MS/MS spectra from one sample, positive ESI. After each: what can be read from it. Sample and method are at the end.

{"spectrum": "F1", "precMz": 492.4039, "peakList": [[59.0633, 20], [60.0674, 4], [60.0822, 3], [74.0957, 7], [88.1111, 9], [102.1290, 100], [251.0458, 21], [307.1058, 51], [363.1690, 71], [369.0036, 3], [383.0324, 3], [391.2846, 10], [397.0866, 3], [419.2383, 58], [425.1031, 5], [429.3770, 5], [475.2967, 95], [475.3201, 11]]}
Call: Ion formula probably C30H54NO4+. The call may need more than this one scan. tR 5.1 min.

{"spectrum": "F2", "precMz": 762.5045, "peakList": [[184.0730, 48, "C5H15NO4P+"], [577.5137, 7], [621.4869, 100, "C41H65O4+"], [704.5127, 4], [704.5366, 4], [762.5054, 80, "C43H73NO8P+ precursor"]]}
Call: Ion formula probably C43H73NO8P+. tR 5.8 min.

{"spectrum": "F3", "precMz": 566.4397, "peakList": [[88.1132, 30], [161.1326, 3], [369.3511, 100, "C27H45+"], [479.3749, 7, "C29H51O5+ (C4H9NO lost)"], [548.3671, 3], [549.4196, 2]]}
Call: [M+NH4]+ of C33H56O6; a weak lead is cholesteryl galactoside, CC(C)CCCC(C)C1CCC2C3CC=C4CC(OC5OC(CO)C(O)C(O)C5O)CCC4(C)C3CCC12C or something close to it. tR 4.1 min.
Ranked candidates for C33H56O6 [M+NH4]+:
  cholesteryl galactoside, CC(C)CCCC(C)C1CCC2C3CC=C4CC(OC5OC(CO)C(O)C(O)C5O)CCC4(C)C3CCC12C: 0.65
  not listed: 0.35

{"spectrum": "F4", "precMz": 556.4404, "peakList": [[59.0645, 2], [89.0591, 2, "C4H9O2+"], [133.0850, 8, "C6H13O3+"], [177.1100, 4], [369.3475, 3], [371.2256, 30, "C16H35O9+"], [413.2650, 2], [503.4151, 1], [539.2725, 10], [539.4116, 12], [554.6870, 3], [556.4410, 100, "C28H62NO9+ precursor"]]}
Call: Ion formula probably C28H62NO9+. The call may need more than this one scan. tR 4.3 min.
Ranked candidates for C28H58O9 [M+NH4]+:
  Octaethylene glycol monododecyl ether, CCCCCCCCCCCCOCCOCCOCCOCCOCCOCCOCCOCCO: 0.45
  not listed: 0.55

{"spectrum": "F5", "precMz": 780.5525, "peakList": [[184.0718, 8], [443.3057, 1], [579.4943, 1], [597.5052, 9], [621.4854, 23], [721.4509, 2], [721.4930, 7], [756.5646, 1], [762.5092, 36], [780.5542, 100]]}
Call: Composition C44H79NO8P+; not identified further. tR 4.5 min.

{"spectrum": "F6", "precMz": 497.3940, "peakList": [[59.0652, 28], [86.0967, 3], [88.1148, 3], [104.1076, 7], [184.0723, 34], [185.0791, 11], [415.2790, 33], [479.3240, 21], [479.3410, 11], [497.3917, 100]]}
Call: Fragments with one fitting formula: 104.1076 C5H14NO+, 86.0967 C5H12N+. No confident formula. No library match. tR 4.0 min.

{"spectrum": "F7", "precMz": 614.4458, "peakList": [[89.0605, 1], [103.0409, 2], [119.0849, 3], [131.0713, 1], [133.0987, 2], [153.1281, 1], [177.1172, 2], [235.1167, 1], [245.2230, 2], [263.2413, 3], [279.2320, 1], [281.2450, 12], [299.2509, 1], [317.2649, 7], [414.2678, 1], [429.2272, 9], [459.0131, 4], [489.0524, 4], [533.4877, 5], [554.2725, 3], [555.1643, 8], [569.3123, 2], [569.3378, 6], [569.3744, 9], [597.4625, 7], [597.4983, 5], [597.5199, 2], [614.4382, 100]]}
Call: Fragments with one fitting formula: 153.1281 C10H17O+, 119.0849 C9H11+, 89.0605 C4H9O2+. No confident formula. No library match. tR 3.5 min.

{"spectrum": "F8", "precMz": 548.3022, "peakList": [[119.0858, 32, "C9H11+"], [133.0659, 9], [235.1433, 2], [243.1020, 2], [263.1303, 6], [307.1134, 5], [397.1840, 3], [397.2053, 11, "C27H27NO2+•"], [411.1929, 3], [531.2736, 100, "C33H39O6+ (NH3 lost)"], [531.4268, 2], [531.4482, 3]]}
Call: Likely formula C33H38O6 ([M+NH4]+, ion C33H42NO6+). tR 3.5 min.

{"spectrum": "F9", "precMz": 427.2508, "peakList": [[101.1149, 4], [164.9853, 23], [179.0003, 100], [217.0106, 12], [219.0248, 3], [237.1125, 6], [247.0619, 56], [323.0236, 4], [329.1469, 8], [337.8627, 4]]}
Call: Formula candidates: C23H39O5S+ (73% of fragment height). Under C23H39O5S+: fragments: 247.0619 C10H15O5S+, 237.1125 C13H17O4+, 179.0003 C5H7O5S+, 164.9853 C4H5O5S+. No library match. tR 4.5 min.

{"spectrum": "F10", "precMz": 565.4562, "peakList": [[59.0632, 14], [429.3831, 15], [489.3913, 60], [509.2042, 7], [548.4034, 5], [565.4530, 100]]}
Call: Formula candidates: C33H61N2O5+ (57% of fragment height). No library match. tR 5.7 min.

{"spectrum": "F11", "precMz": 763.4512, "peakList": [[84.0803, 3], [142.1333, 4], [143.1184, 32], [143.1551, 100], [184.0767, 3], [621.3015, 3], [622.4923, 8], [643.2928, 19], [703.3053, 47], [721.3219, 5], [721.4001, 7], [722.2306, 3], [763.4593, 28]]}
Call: Fragments with one fitting formula: 143.1551 C8H19N2+, 143.1184 C7H15N2O+. No confident formula. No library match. tR 4.7 min.

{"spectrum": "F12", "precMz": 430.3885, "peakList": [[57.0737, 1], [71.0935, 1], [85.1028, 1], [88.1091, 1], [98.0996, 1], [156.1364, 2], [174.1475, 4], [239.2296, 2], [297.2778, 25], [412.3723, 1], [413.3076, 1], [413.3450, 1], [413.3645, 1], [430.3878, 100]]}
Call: Formula candidates: C25H52NO4+ (33% of fragment height). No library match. tR 4.0 min.

{"spectrum": "F13", "precMz": 652.3542, "peakList": [[219.1758, 3], [279.1122, 3], [523.1976, 9, "C26H37O7P2+"], [579.2595, 15], [635.3255, 100, "C34H53O7P2+ (NH3 lost)"], [652.3542, 20, "C34H56NO7P2+ precursor"]]}
Call: Ion formula probably C34H56NO7P2+. tR 3.8 min.

{"spectrum": "F14", "precMz": 429.3725, "peakList": [[111.1188, 2], [119.0876, 3], [137.0944, 5], [149.0987, 3], [165.0915, 100, "C10H13O2+"], [177.0882, 7], [205.1211, 7, "C13H17O2+"], [205.1332, 2], [384.3365, 6], [429.3724, 66, "C29H49O2+ precursor"]]}
Call: Likely formula C29H48O2 ([M+H]+, ion C29H49O2+). tR 5.3 min.
Ranked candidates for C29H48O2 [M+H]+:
  Cc1c(C)c2c(c(C)c1O)CCC(C)(C=CCC(C)CCCC(C)CCCC(C)C)O2: 0.19
  Cc1c(C)c2c(c(C)c1O)CCC(C)(CCCC(C)CCCC(C)CCC1CC1C)O2: 0.05
  C=C(C)C(CCC(C)CCCC(C)C)CCC1(C)CCc2c(C)c(O)c(C)c(C)c2O1: 0.04
  CCCCCCCCCCCCCC=CCC1(C)CCc2c(C)c(O)c(C)c(C)c2O1: 0.03
  not listed: 0.69

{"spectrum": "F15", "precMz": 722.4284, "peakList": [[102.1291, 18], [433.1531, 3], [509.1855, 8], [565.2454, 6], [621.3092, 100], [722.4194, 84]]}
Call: Formula candidates: C33H65NNaO14+ (77% of fragment height). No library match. tR 4.7 min.

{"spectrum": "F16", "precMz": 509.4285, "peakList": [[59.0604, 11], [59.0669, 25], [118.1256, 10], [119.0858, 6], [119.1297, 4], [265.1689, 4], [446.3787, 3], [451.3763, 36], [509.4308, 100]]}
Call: Fragments with one fitting formula: 119.0858 C9H11+, 59.0604 C2H7N2+. No confident formula. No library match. tR 5.6 min.

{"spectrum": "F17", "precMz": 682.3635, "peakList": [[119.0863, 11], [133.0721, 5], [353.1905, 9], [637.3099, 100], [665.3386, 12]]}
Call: Mass differences fit NH3 to 665.3386. Fragments with one fitting formula: 119.0863 C9H11+. No confident formula. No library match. tR 3.5 min.

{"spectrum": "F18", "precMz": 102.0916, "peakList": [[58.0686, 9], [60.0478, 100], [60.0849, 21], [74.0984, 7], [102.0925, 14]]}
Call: Ion formula probably C5H12NO+. tR 5.8 min.

{"spectrum": "F19", "precMz": 806.5659, "peakList": [[184.0737, 5, "C5H15NO4P+"], [623.4944, 5], [623.5287, 1], [647.5042, 1], [661.4487, 1], [661.4733, 1, "C43H66O3P+"], [665.5281, 1, "C40H74O5P+"], [675.5544, 1], [697.5098, 1], [746.4846, 1, "C43H71O8P+•"], [747.4553, 1], [747.4929, 12, "C43H72O8P+ (C3H9N lost)"], [788.5721, 12], [804.0157, 1], [806.5637, 100, "C46H81NO8P+ precursor"]]}
Call: Ion formula probably C46H81NO8P+. tR 5.3 min.

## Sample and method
Run type: pooled QC
Method: positive mode
Data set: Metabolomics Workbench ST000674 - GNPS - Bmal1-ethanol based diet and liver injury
